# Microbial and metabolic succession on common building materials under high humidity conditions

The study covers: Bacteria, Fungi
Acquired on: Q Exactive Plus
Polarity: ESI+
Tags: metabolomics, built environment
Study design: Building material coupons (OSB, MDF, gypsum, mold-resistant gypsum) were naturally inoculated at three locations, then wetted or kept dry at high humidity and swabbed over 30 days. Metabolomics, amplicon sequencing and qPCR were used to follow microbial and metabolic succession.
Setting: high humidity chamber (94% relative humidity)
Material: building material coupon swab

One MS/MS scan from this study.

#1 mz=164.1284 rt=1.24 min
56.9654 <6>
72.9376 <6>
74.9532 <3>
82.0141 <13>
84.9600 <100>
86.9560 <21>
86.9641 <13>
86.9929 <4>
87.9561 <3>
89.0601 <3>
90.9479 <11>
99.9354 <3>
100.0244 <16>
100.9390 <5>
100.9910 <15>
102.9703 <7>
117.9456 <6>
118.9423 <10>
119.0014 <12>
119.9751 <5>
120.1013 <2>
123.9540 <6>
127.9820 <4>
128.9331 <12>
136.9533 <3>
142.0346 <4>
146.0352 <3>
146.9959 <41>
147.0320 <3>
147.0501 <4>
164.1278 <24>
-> Ion formula probably C7H18NO3+. Some main peaks are unassigned, so the spectrum may be mixed.
